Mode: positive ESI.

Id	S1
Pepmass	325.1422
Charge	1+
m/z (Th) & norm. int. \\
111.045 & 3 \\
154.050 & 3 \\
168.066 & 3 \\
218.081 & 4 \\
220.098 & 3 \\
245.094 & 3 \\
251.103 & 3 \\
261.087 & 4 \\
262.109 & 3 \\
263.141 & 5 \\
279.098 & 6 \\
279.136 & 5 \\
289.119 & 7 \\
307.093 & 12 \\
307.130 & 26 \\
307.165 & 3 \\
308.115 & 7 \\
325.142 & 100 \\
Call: Low-mass fragments fit 111.045 C6H7O2+. No formula scored well. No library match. Elutes at 62 s.

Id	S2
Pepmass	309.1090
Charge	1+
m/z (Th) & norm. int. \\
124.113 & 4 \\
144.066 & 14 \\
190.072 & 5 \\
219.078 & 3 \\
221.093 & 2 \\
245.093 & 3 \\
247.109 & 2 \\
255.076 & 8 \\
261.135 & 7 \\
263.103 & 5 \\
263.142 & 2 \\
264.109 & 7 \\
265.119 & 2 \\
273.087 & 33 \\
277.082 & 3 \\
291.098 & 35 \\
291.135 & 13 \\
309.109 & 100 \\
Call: C14H17N2O6+; most likely C14H16N2O6 as [M+H]+. No structure assigned. Elutes at 62 s.
Peak formulas, by exact mass: 124.113 C8H14N+ | 144.066 C6H10NO3+ | 190.072 C7H12NO5+ | 219.078 C11H11N2O3+ | 221.093 C11H13N2O3+ | 245.093 C13H13N2O3+ | 247.109 C13H15N2O3+ | 255.076 C14H11N2O3+ | 263.103 C13H15N2O4+ | 265.119 C13H17N2O4+ | 273.087 C14H13N2O4+ | 277.082 C13H13N2O5+ | 291.098 C14H15N2O5+ | 309.109 C14H17N2O6+ (precursor)

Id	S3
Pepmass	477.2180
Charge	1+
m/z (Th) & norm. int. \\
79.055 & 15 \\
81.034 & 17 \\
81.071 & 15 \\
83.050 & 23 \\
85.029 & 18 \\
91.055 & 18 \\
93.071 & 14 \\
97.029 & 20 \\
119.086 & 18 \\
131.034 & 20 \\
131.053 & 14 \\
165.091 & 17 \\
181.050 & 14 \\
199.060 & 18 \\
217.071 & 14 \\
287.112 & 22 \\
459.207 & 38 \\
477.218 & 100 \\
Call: Low-mass fragments fit 119.086 C9H11+, 97.029 C5H5O2+, 93.071 C7H9+, 91.055 C7H7+, 85.029 C4H5O2+, 83.050 C5H7O+, 81.071 C6H9+, 81.034 C5H5O+, 79.055 C6H7+. Commonly read as 91.055 (benzyl or tropylium), though other structures fit. Ranked ion formulas (unconfirmed): C22H39O7P2+, score 0.41. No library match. Elutes at 39 s.

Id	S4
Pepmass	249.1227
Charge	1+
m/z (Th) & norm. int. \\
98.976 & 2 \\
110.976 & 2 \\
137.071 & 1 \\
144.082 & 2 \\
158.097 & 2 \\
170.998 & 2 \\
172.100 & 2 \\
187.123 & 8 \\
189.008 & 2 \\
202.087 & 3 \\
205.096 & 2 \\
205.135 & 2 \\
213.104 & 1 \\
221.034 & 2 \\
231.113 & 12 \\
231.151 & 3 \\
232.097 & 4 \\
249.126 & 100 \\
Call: Mass differences fit NH3 to 232.097, H2O to 231.113, CO2 to 205.135. Ranked ion formulas (unconfirmed): C13H17N2O3+, score 0.89. The first would be C13H16N2O3 as [M+H]+. If C13H17N2O3+: peaks explained: 232.097 C13H14NO3+, 231.113 C13H15N2O2+, 213.104 C13H13N2O+, 205.135 C12H17N2O+, 202.087 C12H12NO2+, 187.123 C12H15N2+, 158.097 C11H12N+, 144.082 C10H10N+, 137.071 C7H9N2O+. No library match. Elutes at 39 s.

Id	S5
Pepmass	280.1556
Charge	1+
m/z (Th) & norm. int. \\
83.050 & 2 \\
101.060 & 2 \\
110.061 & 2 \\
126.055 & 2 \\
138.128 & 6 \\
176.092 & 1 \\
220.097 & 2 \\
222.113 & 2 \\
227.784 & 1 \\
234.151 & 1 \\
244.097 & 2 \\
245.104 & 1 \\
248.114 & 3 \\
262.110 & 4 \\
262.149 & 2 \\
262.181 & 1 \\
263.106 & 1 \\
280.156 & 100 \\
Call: Mass differences fit CH2O2 to 234.151. Low-mass fragments fit 138.128 C9H16N+, 126.055 C6H8NO2+, 110.061 C6H8NO+, 101.060 C5H9O2+, 83.050 C5H7O+. No formula scored well. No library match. Elutes at 40 s.

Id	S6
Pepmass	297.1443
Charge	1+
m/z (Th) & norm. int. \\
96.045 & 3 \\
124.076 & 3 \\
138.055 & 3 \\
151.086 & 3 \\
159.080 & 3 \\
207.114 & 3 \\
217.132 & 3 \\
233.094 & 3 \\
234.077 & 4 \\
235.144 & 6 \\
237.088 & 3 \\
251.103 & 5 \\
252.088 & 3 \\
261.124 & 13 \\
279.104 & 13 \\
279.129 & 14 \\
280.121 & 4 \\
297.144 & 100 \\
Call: Tentative composition C14H21N2O5+. Elutes at 89 s.
Peak formulas, by exact mass: 96.045 C5H6NO+ | 124.076 C7H10NO+ | 138.055 C7H8NO2+ | 151.086 C8H11N2O+ | 159.080 C11H11O+ | 207.114 C11H15N2O2+ | 233.094 C12H13N2O3+ | 234.077 C12H12NO4+ | 235.144 C13H19N2O2+ | 237.088 C11H13N2O4+ | 251.103 C12H15N2O4+ | 252.088 C12H14NO5+ | 261.124 C14H17N2O3+ | 297.144 C14H21N2O5+ (precursor)

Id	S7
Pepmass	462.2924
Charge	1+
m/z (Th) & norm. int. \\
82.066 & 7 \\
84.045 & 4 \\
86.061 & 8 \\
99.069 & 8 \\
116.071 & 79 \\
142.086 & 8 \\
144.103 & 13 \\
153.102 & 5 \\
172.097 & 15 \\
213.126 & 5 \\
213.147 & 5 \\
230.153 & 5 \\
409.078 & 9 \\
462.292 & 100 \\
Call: Low-mass fragments fit 144.103 C7H14NO2+, 116.071 C5H10NO2+, 86.061 C4H8NO+, 84.045 C4H6NO+, 82.066 C5H8N+. No formula scored well. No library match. Elutes at 58 s.

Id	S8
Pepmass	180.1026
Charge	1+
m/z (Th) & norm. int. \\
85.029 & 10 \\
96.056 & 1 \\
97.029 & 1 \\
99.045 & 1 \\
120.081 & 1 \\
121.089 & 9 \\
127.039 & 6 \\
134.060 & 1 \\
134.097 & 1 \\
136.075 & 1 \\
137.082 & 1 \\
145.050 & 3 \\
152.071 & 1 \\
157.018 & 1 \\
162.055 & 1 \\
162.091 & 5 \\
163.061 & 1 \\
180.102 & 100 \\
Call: Mass differences fit C2H4O2 to 120.081. Low-mass fragments fit 134.097 C9H12N+, 120.081 C8H10N+, 99.045 C5H7O2+, 97.029 C5H5O2+, 85.029 C4H5O2+. No formula scored well. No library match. Elutes at 48 s.

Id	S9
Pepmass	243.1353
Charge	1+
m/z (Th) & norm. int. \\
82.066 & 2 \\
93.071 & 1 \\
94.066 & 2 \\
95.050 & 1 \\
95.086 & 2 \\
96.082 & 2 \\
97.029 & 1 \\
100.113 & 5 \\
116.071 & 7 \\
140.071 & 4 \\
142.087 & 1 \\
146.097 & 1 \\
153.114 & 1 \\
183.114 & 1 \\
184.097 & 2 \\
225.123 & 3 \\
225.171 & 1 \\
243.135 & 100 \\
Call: Mass differences fit C2H4O2 to 183.114. Low-mass fragments fit 142.087 C7H12NO2+, 116.071 C5H10NO2+, 100.113 C6H14N+, 97.029 C5H5O2+, 96.082 C6H10N+, 95.086 C7H11+, 95.050 C6H7O+, 94.066 C6H8N+, 93.071 C7H9+, 82.066 C5H8N+. No formula scored well. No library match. Elutes at 39 s.

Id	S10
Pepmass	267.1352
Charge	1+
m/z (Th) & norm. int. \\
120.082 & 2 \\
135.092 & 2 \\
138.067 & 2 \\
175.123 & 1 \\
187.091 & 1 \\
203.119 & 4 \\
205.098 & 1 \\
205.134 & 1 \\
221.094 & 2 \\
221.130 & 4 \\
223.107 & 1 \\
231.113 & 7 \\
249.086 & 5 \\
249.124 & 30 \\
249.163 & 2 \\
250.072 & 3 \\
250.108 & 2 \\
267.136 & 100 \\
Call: C13H19N2O4+; most likely C13H18N2O4 as [M+H]+. No structure assigned. Elutes at 55 s.
Peak formulas, by exact mass: 120.082 C8H10N+ | 135.092 C8H11N2+ | 175.123 C11H15N2+ | 203.119 C12H15N2O+ | 205.098 C11H13N2O2+ | 205.134 C12H17N2O+ | 221.094 C11H13N2O3+ | 221.130 C12H17N2O2+ | 231.113 C13H15N2O2+ | 249.124 C13H17N2O3+ | 250.108 C13H16NO4+ | 267.136 C13H19N2O4+ (precursor)

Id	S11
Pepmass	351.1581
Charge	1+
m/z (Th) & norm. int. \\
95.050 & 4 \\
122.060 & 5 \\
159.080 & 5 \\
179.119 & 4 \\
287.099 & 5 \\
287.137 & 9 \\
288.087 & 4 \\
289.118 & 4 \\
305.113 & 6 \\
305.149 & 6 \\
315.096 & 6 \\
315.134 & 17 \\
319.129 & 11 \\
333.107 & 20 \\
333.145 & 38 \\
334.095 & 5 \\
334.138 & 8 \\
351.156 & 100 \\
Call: Low-mass fragments fit 95.050 C6H7O+. No formula scored well. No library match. Elutes at 148 s.

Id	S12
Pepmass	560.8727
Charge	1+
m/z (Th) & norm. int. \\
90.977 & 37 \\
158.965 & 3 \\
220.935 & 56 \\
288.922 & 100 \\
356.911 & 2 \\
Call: Reads as inorganic or metal-containing ion. Elutes at 35 s.

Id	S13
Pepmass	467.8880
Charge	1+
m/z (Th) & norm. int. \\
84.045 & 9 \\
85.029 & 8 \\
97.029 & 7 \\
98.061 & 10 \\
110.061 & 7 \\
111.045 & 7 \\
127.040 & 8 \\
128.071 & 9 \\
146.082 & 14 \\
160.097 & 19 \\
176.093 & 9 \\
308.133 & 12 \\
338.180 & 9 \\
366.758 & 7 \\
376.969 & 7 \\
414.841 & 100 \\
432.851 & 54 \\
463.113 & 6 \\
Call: Mass differences fit H2O + NH3 to 432.851. Low-mass fragments fit 160.097 C7H14NO3+, 146.082 C6H12NO3+, 127.040 C6H7O3+, 111.045 C6H7O2+, 110.061 C6H8NO+, 98.061 C5H8NO+, 97.029 C5H5O2+, 85.029 C4H5O2+, 84.045 C4H6NO+. No formula scored well. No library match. Elutes at 38 s.

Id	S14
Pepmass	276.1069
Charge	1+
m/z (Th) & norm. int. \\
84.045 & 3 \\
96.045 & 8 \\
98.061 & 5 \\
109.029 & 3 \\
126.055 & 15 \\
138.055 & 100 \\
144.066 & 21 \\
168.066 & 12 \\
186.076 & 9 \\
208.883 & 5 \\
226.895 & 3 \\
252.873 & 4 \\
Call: [M+H-H2O]+ of C11H19NO8, probably N-Acetylmuramic Acid, CC(=O)NC1C(O)OC(CO)C(O)C1OC(C)C(=O)O. Elutes at 72 s.
Possible structures (probability): N-Acetylmuramic Acid, CC(=O)NC1C(O)OC(CO)C(O)C1OC(C)C(=O)O as [M+H-H2O]+ (77%) | CC(O)=NC1C2OCC(O2)C(O)C1OC(C)C(=O)O as [M+H]+ (13%) | not listed (10%)
Peak formulas, by exact mass: 96.045 C5H6NO+ | 98.061 C5H8NO+ | 126.055 C6H8NO2+ | 138.055 C7H8NO2+ | 144.066 C6H10NO3+ | 168.066 C8H10NO3+ | 186.076 C8H12NO4+

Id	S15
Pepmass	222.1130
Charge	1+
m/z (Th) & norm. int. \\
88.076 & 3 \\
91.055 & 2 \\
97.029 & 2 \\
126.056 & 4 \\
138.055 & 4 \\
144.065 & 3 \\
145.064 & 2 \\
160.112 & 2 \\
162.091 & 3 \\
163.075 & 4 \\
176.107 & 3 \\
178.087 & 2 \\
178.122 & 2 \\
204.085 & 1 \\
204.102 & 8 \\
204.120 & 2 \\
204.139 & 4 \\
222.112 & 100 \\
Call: Tentative composition C12H16NO3+. Elutes at 40 s.
Peak formulas, by exact mass: 88.076 C4H10NO+ | 91.055 C7H7+ | 97.029 C5H5O2+ | 126.056 C6H8NO2+ | 138.055 C7H8NO2+ | 144.065 C6H10NO3+ | 160.112 C11H14N+ | 162.091 C10H12NO+ | 163.075 C10H11O2+ | 176.107 C11H14NO+ | 178.087 C10H12NO2+ | 204.102 C12H14NO2+ | 222.112 C12H16NO3+ (precursor)

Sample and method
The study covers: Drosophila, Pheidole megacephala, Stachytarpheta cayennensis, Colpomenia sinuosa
MS platform: Q Exactive
Method: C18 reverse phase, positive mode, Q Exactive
Material: seawater dissolved organic matter
Extract: methanol (100%)
Latitude and longitude as deposited: 21.64 N, 158.07 W
Data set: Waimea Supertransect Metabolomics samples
